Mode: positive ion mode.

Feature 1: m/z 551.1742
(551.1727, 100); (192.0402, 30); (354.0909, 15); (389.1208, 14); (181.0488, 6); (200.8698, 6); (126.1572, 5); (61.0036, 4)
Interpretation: Best ion formula, uncertain: C24H32NaO13+. Confidence 0.74. Retention 218 s.
Annotated peaks: 551.1727 precursor; 389.1208 C18H22NaO8+; 192.0402 C8H9NaO4+•

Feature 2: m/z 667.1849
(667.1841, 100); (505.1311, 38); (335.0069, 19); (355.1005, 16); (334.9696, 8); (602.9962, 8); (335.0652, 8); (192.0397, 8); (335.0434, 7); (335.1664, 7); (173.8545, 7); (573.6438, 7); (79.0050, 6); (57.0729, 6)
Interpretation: Best ion formula, uncertain: C28H36NaO17+. Confidence 0.86. Retention 223 s.
Annotated peaks: 667.1841 precursor; 505.1311 C22H26NaO12+; 355.1005 C14H20NaO9+; 335.0069 C5H12NaO15+; 192.0397 C8H9NaO4+•

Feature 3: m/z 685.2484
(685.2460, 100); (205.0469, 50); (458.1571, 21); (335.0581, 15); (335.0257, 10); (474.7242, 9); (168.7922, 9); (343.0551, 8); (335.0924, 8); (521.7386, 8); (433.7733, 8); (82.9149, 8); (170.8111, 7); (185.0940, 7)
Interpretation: Likely formula C33H42O14 ([M+Na]+, ion C33H42NaO14+). This ion alone may not settle the call. Confidence 0.74. Retention 277 s.
Annotated peaks: 685.2460 precursor; 458.1571 C24H26O9+•; 335.0924 C20H15O5+; 335.0581 C10H16NaO11+; 335.0257 C11H11O12+; 205.0469 C9H10NaO4+; 185.0940 C11H14NaO+

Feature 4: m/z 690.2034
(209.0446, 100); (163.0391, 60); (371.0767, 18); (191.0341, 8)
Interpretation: Best ion formula, uncertain: C32H36NO16+. This ion alone may not settle the call. Confidence 0.56. Retention 292 s.
Annotated peaks: 371.0767 C19H15O8+; 209.0446 C10H9O5+; 191.0341 C10H7O4+; 163.0391 C9H7O3+

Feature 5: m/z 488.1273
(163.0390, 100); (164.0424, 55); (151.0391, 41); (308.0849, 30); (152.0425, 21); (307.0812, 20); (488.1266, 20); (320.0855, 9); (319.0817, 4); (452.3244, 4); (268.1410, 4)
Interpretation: Likely formula C24H24O12 ([M+H-H2O]+, ion C24H23O11+). What was isolated is the M+1 isotope of that ion. Confidence 0.79. Retention 296 s.

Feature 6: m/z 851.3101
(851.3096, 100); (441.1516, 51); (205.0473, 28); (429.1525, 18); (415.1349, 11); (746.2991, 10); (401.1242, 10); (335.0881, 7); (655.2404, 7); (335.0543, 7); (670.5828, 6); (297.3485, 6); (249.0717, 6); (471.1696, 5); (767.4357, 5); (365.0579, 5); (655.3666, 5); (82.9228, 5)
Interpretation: Likely formula C39H56O18 ([M+K]+, ion C39H56KO18+). This ion alone may not settle the call. Confidence 0.74. Retention 301 s.
Annotated peaks: 851.3096 precursor; 746.2991 C34H50O18+•; 441.1516 C19H30KO9+; 429.1525 C18H30KO9+; 415.1349 C29H19O3+; 401.1242 C21H21O8+; 335.0543 C14H16KO7+; 205.0473 C6H14KO5+

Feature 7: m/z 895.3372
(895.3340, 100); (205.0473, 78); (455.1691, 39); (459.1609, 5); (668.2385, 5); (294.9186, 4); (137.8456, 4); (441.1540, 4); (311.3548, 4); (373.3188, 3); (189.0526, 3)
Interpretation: Best ion formula, uncertain: C44H56NaO18+. Confidence 0.51. Retention 323 s.
Annotated peaks: 895.3340 precursor; 459.1609 C31H23O4+; 455.1691 C23H28NaO8+; 294.9186 C4NaO14+; 205.0473 C9H10NaO4+; 189.0526 C9H10NaO3+

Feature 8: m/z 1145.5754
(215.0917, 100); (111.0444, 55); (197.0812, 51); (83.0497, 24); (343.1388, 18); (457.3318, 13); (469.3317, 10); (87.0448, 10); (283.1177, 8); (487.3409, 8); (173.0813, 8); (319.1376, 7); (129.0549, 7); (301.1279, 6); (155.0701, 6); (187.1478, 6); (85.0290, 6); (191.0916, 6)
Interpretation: Likely formula C56H88O24 ([M+H]+, ion C56H89O24+). Confidence 0.81. Retention 364 s.
Annotated peaks: 469.3317 C30H45O4+; 457.3318 C29H45O4+; 343.1388 C16H23O8+; 301.1279 C14H21O7+; 283.1177 C14H19O6+; 215.0917 C10H15O5+; 197.0812 C10H13O4+; 191.0916 C8H15O5+; 187.1478 C14H19+; 173.0813 C8H13O4+; 155.0701 C8H11O3+; 129.0549 C6H9O3+; 111.0444 C6H7O2+; 87.0448 C4H7O2+; 85.0290 C4H5O2+; 83.0497 C5H7O+

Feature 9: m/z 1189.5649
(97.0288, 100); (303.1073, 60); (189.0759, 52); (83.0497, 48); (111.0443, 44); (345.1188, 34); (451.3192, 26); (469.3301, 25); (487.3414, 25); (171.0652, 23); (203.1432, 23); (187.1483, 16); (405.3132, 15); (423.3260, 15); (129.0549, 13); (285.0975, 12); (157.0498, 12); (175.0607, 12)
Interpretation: Likely formula C57H88O26 ([M+H]+, ion C57H89O26+). Class: Prenol lipids. Confidence 0.73. Retention 371 s.
Annotated peaks: 487.3414 C30H47O5+; 423.3260 C29H43O2+; 345.1188 C15H21O9+; 303.1073 C13H19O8+; 285.0975 C13H17O7+; 203.1432 C14H19O+; 189.0759 C8H13O5+; 187.1483 C14H19+; 175.0607 C7H11O5+; 171.0652 C8H11O4+; 157.0498 C7H9O4+; 129.0549 C6H9O3+; 111.0443 C6H7O2+; 97.0288 C5H5O2+; 83.0497 C5H7O+

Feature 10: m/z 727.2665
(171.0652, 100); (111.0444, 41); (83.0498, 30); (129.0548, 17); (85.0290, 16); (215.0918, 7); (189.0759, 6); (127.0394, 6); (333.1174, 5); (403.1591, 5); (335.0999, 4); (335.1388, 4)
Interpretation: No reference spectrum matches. No formula scored well. Small ions: 129.0548 C6H9O3+, 127.0394 C6H7O3+, 111.0444 C6H7O2+, 85.0290 C4H5O2+, 83.0498 C5H7O+. Retention 373 s.

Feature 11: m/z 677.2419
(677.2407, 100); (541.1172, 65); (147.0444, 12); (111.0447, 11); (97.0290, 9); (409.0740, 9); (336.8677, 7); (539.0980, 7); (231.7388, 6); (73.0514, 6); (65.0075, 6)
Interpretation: Best ion formula, uncertain: C31H42NaO15+. Confidence 0.87. Retention 378 s.
Annotated peaks: 677.2407 precursor; 541.1172 C21H26NaO15+; 409.0740 C16H18NaO11+; 147.0444 C9H7O2+; 111.0447 C6H7O2+; 97.0290 C5H5O2+

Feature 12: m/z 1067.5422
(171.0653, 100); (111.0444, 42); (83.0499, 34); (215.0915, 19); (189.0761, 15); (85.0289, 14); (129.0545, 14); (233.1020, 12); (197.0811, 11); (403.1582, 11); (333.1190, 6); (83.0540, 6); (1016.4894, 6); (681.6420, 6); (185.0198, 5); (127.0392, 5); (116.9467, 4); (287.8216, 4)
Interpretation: Tentatively CC1OC(OC2C(CO)OC(OCC3OC(OC(=O)C45CCC(C)(C)CC4C4=CCC6C7(C)CCC(OC8OC(CO)C(O)C(O)C8O)C(C)(C=O)C7CCC6(C)C4(C)CC5)C(O)C(O)C3O)C(O)C2O)C(O)C(O)C1O or a related isomer (C54H86O23, [M+H-2H2O]+). Class: Prenol lipids. Confidence 0.51. Retention 383 s.
Annotated peaks: 333.1190 C14H21O9+; 233.1020 C10H17O6+; 215.0915 C10H15O5+; 197.0811 C10H13O4+; 189.0761 C8H13O5+; 171.0653 C8H11O4+; 129.0545 C6H9O3+; 127.0392 C6H7O3+; 111.0444 C6H7O2+; 85.0289 C4H5O2+; 83.0499 C5H7O+

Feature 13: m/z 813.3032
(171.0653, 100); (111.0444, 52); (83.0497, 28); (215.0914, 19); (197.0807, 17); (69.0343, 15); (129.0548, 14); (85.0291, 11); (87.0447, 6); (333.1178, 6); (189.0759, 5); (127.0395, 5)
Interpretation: Best ion formula, uncertain: C34H53O22+. Confidence 0.67. Retention 385 s.
Annotated peaks: 333.1178 C14H21O9+; 215.0914 C10H15O5+; 197.0807 C10H13O4+; 189.0759 C8H13O5+; 171.0653 C8H11O4+; 129.0548 C6H9O3+; 127.0395 C6H7O3+; 111.0444 C6H7O2+; 87.0447 C4H7O2+; 85.0291 C4H5O2+; 83.0497 C5H7O+; 69.0343 C4H5O+

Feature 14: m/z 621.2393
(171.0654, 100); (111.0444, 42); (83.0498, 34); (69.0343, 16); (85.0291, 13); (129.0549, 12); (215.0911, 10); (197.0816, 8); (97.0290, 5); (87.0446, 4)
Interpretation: Likely formula C27H40O16 ([M+H]+, ion C27H41O16+). Confidence 0.76. Retention 385 s.
Annotated peaks: 215.0911 C10H15O5+; 197.0816 C10H13O4+; 171.0654 C8H11O4+; 129.0549 C6H9O3+; 111.0444 C6H7O2+; 97.0290 C5H5O2+; 87.0446 C4H7O2+; 85.0291 C4H5O2+; 83.0498 C5H7O+; 69.0343 C4H5O+

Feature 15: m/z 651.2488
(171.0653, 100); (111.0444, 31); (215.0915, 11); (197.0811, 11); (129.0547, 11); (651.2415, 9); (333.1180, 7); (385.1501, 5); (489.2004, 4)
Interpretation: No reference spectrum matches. Candidate ion formulas, none certain: C23H44ClN4O15+, score 0.09; C33H39N4O8S+, score 0.09. Small ions: 171.0653 C8H11O4+, 129.0547 C6H9O3+, 111.0444 C6H7O2+. Retention 386 s.

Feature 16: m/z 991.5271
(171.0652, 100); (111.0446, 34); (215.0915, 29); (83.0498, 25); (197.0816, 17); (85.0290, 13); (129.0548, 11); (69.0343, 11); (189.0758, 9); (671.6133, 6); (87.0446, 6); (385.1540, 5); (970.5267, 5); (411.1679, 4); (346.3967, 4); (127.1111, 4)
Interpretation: Best ion formula, uncertain: C50H80NaO18+. This ion alone may not settle the call. Confidence 0.68. Retention 386 s.
Annotated peaks: 215.0915 C10H15O5+; 197.0816 C10H13O4+; 189.0758 C8H13O5+; 171.0652 C8H11O4+; 129.0548 C6H9O3+; 127.1111 C8H15O+; 111.0446 C6H7O2+; 87.0446 C4H7O2+; 85.0290 C4H5O2+; 83.0498 C5H7O+; 69.0343 C4H5O+

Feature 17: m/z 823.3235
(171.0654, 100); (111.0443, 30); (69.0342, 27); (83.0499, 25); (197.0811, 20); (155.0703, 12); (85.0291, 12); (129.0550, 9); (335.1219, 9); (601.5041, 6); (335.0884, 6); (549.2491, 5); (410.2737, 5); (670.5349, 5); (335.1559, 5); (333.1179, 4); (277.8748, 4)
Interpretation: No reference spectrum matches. No formula scored well. Small ions: 171.0654 C8H11O4+, 155.0703 C8H11O3+, 129.0550 C6H9O3+, 111.0443 C6H7O2+. Retention 396 s.

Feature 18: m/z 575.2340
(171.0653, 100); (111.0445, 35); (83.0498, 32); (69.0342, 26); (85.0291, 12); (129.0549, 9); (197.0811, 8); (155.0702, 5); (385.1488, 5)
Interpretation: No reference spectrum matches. Candidate ion formulas, none certain: C26H39O14+, score 0.87. Top candidate: [M+H]+ of C26H38O14. If C26H39O14+: peaks explained: 385.1488 C18H25O9+, 197.0811 C10H13O4+, 171.0653 C8H11O4+, 155.0702 C8H11O3+, 129.0549 C6H9O3+, 111.0445 C6H7O2+, 85.0291 C4H5O2+, 83.0498 C5H7O+, 69.0342 C4H5O+. Retention 398 s.

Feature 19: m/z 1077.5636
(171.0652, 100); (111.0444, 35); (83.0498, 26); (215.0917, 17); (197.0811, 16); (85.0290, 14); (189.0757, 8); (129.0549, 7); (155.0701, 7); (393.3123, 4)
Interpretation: Best ion formula, uncertain: C56H85O20+. Confidence 0.79. Retention 399 s.
Annotated peaks: 215.0917 C10H15O5+; 197.0811 C10H13O4+; 189.0757 C8H13O5+; 171.0652 C8H11O4+; 155.0701 C8H11O3+; 129.0549 C6H9O3+; 111.0444 C6H7O2+; 85.0290 C4H5O2+; 83.0498 C5H7O+

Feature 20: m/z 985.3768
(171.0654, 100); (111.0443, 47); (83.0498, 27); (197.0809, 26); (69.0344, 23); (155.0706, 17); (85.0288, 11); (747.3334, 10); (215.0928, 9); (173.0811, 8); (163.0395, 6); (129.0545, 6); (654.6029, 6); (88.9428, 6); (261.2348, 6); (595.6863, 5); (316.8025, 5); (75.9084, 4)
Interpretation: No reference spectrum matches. No formula scored well. Small ions: 173.0811 C8H13O4+, 171.0654 C8H11O4+, 155.0706 C8H11O3+, 129.0545 C6H9O3+, 111.0443 C6H7O2+, 85.0288 C4H5O2+, 83.0498 C5H7O+. Retention 413 s.

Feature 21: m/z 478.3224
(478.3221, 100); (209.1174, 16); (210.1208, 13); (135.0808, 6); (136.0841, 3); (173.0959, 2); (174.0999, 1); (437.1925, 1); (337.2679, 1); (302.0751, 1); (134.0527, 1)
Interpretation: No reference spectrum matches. No formula scored well. Small ions: 173.0959 C12H13O+, 135.0808 C9H11O+. Retention 450 s.

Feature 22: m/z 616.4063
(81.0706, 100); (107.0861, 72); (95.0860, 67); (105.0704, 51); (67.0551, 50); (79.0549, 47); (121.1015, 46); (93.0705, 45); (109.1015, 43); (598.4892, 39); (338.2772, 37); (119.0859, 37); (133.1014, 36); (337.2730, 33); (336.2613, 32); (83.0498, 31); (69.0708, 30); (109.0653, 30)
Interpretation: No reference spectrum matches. No formula scored well. Small ions: 133.1014 C10H13+, 121.1015 C9H13+, 119.0859 C9H11+, 109.1015 C8H13+, 109.0653 C7H9O+, 107.0861 C8H11+, 105.0704 C8H9+, 95.0860 C7H11+, 93.0705 C7H9+, 79.0549 C6H7+. Retention 454 s.

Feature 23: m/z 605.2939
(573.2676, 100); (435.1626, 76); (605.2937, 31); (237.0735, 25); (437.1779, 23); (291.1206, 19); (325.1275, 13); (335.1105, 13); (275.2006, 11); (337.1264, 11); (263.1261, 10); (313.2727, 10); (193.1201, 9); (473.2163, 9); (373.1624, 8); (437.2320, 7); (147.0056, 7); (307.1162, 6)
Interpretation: Best ion formula, uncertain: C30H46NaO11+. Confidence 0.59. Retention 488 s.
Annotated peaks: 605.2937 precursor; 573.2676 C29H42NaO10+; 473.2163 C24H34NaO8+; 437.1779 C20H30NaO9+; 435.1626 C20H28NaO9+; 373.1624 C19H26NaO6+; 337.1264 C15H22NaO7+; 335.1105 C15H20NaO7+; 307.1162 C14H20NaO6+; 291.1206 C14H20NaO5+; 275.2006 C18H27O2+; 263.1261 C13H20NaO4+; 237.0735 C10H14NaO5+; 193.1201 C10H18NaO2+; 147.0056 C6H4NaO3+

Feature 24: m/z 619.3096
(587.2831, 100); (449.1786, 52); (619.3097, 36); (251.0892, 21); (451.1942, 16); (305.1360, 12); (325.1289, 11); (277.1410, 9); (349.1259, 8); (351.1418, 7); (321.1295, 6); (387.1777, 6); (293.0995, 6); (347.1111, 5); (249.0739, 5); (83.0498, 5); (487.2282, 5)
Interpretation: Likely formula C31H48O11 ([M+Na]+, ion C31H48NaO11+). Confidence 0.78. Retention 496 s.
Annotated peaks: 619.3097 precursor; 587.2831 C30H44NaO10+; 451.1942 C21H32NaO9+; 449.1786 C21H30NaO9+; 387.1777 C20H28NaO6+; 351.1418 C16H24NaO7+; 349.1259 C16H22NaO7+; 347.1111 C16H20NaO7+; 325.1289 C16H21O7+; 305.1360 C15H22NaO5+; 293.0995 C13H18NaO6+; 277.1410 C14H22NaO4+; 251.0892 C11H16NaO5+; 249.0739 C11H14NaO5+; 83.0498 C5H7O+

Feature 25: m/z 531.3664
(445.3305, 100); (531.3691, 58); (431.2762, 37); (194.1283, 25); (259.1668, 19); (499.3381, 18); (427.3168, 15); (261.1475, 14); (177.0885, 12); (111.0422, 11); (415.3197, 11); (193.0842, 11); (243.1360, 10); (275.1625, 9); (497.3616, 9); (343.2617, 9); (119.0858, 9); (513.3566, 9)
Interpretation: Best ion formula, uncertain: C30H52NaO6+. Confidence 0.83. Retention 497 s.
Annotated peaks: 531.3691 precursor; 513.3566 C30H50NaO5+; 445.3305 C26H46NaO4+; 431.2762 C24H40NaO5+; 415.3197 C25H44NaO3+; 343.2617 C21H36NaO2+; 275.1625 C15H24NaO3+; 261.1475 C14H22NaO3+; 259.1668 C15H24NaO2+; 243.1360 C14H20NaO2+; 193.0842 C9H14NaO3+; 177.0885 C9H14NaO2+; 119.0858 C9H11+; 111.0422 C4H8NaO2+

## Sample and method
Sample origin: Euthamia graminifolia
Instrument: Orbitrap Fusion
Study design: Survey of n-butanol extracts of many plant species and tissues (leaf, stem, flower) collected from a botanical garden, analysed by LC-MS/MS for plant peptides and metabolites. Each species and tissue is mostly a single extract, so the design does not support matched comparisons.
Material: stem
Setting: botanical garden, adult live plants
Project: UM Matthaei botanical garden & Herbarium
